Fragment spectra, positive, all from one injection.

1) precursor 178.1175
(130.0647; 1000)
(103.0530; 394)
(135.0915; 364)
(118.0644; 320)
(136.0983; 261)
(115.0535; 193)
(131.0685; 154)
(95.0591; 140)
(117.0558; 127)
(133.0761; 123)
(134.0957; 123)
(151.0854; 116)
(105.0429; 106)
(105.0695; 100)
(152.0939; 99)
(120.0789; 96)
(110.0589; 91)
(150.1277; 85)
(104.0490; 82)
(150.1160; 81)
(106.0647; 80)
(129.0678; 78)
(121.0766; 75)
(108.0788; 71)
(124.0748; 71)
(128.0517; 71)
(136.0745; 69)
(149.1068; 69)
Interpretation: Formula: undetermined. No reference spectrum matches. It comes off at 4.3 min.

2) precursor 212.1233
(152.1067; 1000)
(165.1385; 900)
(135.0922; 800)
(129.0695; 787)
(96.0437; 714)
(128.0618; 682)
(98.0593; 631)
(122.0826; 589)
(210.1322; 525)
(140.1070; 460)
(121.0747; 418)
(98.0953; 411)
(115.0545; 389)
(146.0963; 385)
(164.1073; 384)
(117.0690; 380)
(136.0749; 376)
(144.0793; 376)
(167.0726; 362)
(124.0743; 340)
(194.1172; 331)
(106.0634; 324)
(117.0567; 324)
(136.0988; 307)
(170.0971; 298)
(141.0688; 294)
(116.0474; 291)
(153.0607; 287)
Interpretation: Small ions: 165.1385 C10H17N2+, 98.0953 C6H12N+. Formula: undetermined. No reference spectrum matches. It comes off at 4.8 min.

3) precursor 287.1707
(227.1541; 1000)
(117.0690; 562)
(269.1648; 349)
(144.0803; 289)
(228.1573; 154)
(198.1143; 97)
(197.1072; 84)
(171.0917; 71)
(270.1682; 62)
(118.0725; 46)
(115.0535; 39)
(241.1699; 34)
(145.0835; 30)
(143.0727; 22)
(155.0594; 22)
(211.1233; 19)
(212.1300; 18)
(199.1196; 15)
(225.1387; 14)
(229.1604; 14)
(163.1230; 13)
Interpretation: Best ion formula, uncertain: C17H23N2O2+. It comes off at 5.2 min.
Peak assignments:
117.0690 C9H9+
171.0917 C11H11N2+
197.1072 C13H13N2+ loss of C4H10O2
227.1541 C15H19N2+ loss of C2H4O2
269.1648 C17H21N2O+ loss of H2O

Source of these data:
Sample origin: Photorhabdus or Xenorhabdus
Mass spectrometer: impact
Preparation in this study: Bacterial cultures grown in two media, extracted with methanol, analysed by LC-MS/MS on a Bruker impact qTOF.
Material: bacterial culture extract
Method: Bruker impact qTOF LC-MS/MS
Extract: methanol
Dataset: PhotoXeno Thai screen
